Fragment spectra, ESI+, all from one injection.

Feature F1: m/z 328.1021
69.0341 <6%> "C4H5O+"
80.9483 <10%>
82.9455 <5%>
85.0288 <7%> "C4H5O2+"
110.0602 <10%> "C6H8NO+"
120.0808 <21%> "C8H10N+"
132.0807 <14%> "C9H10N+"
141.0180 <7%> "C6H5O4+"
151.0611 <28%> "C5H11O5+"
152.0704 <100%> "C8H10NO2+"
153.0738 <9%>
164.9202 <21%>
166.0861 <16%> "C9H12NO2+"
178.0861 <5%> "C10H12NO2+"
210.0501 <32%>
211.0538 <5%>
264.1223 <14%>
265.1256 <4%>
292.1173 <20%>
310.1281 <35%>
311.1312 <5%>
What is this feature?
Likely Acetaminophen glucuronide, CC(=O)Nc1ccc(OC2OC(C(=O)O)C(O)C(O)C2O)cc1 or a close isomer (C14H17NO8, [M+H]+). Estimated probability 0.89. It comes off at 29 s.
Chance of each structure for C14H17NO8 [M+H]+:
  Acetaminophen glucuronide, CC(=O)Nc1ccc(OC2OC(C(=O)O)C(O)C(O)C2O)cc1, p=0.44
  CC(=O)Nc1ccc(OC(=O)C2OC(O)C(O)C(O)C2O)cc1, p=0.05
  not listed, p=0.51

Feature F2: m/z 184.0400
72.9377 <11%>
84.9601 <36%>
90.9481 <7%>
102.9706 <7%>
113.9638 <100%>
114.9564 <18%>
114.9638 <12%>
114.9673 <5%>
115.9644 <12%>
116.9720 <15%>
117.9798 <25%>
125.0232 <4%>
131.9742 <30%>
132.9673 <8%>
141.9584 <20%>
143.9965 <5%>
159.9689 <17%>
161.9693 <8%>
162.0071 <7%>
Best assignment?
Likely inorganic or metal-containing ion. Estimated probability 0.80. It comes off at 36 s.

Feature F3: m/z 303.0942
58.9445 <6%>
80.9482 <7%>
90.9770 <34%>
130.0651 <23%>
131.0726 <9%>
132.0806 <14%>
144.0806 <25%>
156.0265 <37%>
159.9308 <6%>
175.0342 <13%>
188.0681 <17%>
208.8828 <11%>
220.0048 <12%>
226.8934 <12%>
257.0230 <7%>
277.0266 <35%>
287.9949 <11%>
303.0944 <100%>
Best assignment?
The ion is C13H16N2NaO5+. This ion alone may not settle the call. It comes off at 63 s.

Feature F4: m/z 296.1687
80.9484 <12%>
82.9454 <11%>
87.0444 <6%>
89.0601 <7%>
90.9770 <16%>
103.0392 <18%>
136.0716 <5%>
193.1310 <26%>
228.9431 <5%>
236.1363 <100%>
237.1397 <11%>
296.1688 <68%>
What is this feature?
Small ions: 103.0392 C4H7O3+, 89.0601 C4H9O2+, 87.0444 C4H7O2+. It comes off at 113 s.

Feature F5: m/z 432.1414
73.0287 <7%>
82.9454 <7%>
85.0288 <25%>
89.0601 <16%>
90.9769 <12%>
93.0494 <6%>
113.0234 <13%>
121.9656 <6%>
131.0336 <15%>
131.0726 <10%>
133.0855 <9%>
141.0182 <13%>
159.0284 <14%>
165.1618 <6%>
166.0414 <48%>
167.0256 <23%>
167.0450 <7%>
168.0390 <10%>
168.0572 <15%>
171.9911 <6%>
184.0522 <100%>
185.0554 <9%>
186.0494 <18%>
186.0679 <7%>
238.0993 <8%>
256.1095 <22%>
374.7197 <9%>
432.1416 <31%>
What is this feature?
Mass differences fit C6H8O6 to 256.1095. Small ions: 141.0182 C6H5O4+, 133.0855 C6H13O3+, 131.0336 C5H7O4+, 113.0234 C5H5O3+, 89.0601 C4H9O2+, 85.0288 C4H5O2+, 73.0287 C3H5O2+. It comes off at 151 s.

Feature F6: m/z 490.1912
53.8920 <5%>
55.0550 <52%> "C4H7+"
55.9289 <6%>
70.9871 <6%>
82.9455 <10%>
83.0859 <100%> "C6H11+"
114.9980 <7%>
129.0909 <99%> "C7H13O2+"
130.0942 <7%>
151.0387 <18%> "C8H7O3+"
164.9205 <8%>
177.8018 <7%>
197.0955 <8%> "C14H13O+"
248.9537 <7%>
253.8588 <7%>
279.1231 <8%> "C15H19O5+"
336.0822 <8%>
350.2090 <7%>
356.7526 <6%>
437.1440 <14%> "C21H25O10+ (loss of 2 H2O + NH3)"
What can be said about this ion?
Ion formula probably C21H32NO12+. This ion alone may not settle the call. Estimated probability 0.62. It comes off at 178 s.

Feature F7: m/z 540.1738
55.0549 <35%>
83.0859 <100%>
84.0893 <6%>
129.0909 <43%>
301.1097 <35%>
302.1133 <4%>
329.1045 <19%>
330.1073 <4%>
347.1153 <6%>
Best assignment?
Small ions: 129.0909 C7H13O2+, 83.0859 C6H11+. It comes off at 190 s.

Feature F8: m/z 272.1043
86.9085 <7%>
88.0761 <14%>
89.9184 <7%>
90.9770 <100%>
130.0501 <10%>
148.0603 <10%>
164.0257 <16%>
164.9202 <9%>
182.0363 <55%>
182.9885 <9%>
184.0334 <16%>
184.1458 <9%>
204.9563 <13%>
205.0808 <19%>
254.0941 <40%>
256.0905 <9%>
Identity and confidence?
Mass differences fit H2O to 254.0941. Small ions: 130.0501 C5H8NO3+, 88.0761 C4H10NO+. It comes off at 194 s.

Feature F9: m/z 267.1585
55.0549 <39%> "C4H7+"
57.0706 <11%> "C4H9+"
59.0499 <6%> "C3H7O+"
66.0993 <5%>
69.0705 <5%> "C5H9+"
80.9483 <36%>
82.9453 <8%>
83.0859 <94%> "C6H11+"
90.9343 <5%>
90.9770 <7%>
109.1014 <6%> "C8H13+"
114.8503 <6%>
129.0909 <100%> "C7H13O2+"
130.0943 <10%>
220.1977 <6%>
Identity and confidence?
Ion C15H23O4+, likely [M+H]+ of C15H22O4; structure open. Estimated probability 0.85. It comes off at 211 s.
Chance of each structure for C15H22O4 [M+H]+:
  Cc1cc(OCCCC(C)(C)C(=O)O)c(C)cc1O, p=0.27
  not listed, p=0.73

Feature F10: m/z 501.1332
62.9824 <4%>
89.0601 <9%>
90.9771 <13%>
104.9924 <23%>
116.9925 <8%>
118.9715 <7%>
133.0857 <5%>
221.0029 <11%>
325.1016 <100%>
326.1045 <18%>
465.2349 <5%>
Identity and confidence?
Mass differences fit C6H8O6 to 325.1016. Small ions: 133.0857 C6H13O3+, 89.0601 C4H9O2+. It comes off at 216 s.

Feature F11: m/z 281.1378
55.0549 <43%> "C4H7+"
57.0706 <5%> "C4H9+"
82.9454 <10%>
83.0860 <100%> "C6H11+"
84.0894 <7%>
90.9771 <5%>
97.1014 <4%> "C7H13+"
129.0908 <13%> "C7H13O2+"
135.0440 <10%> "C8H7O2+"
200.2007 <5%>
240.2684 <5%>
263.1270 <9%> "C15H19O4+ (loss of H2O)"
281.1380 <11%> "C15H21O5+ (precursor)"
Identity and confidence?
[M+H]+ of C15H20O5; a weak lead is 3-(4-carboxy-4-methylpentoxy)-4-methylbenzoic acid, Cc1ccc(C(=O)O)cc1OCCCC(C)(C)C(=O)O or something close to it. Likely class: Benzene and substituted derivatives. Estimated probability 0.52. It comes off at 254 s.
Chance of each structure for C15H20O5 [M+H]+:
  3-(4-carboxy-4-methylpentoxy)-4-methylbenzoic acid, Cc1ccc(C(=O)O)cc1OCCCC(C)(C)C(=O)O, p=0.39
  not listed, p=0.61

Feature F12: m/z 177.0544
64.9780 <5%>
88.0219 <20%>
128.9509 <7%>
131.9742 <4%>
134.8684 <4%>
149.0231 <100%> "C8H5O3+ (loss of C2H4)"
150.0267 <13%>
Best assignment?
[M+H-H2O]+ of C10H10O4; best candidate, uncertain: Monoethyl phthalate, CCOC(=O)c1ccccc1C(=O)O. Estimated probability 0.57. It comes off at 264 s.
Chance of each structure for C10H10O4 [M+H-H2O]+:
  Monoethyl phthalate, CCOC(=O)c1ccccc1C(=O)O, p=0.57
  not listed, p=0.43

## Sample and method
Source: Homo sapiens
MS platform: Q Exactive
Run details: material: blood plasma
Data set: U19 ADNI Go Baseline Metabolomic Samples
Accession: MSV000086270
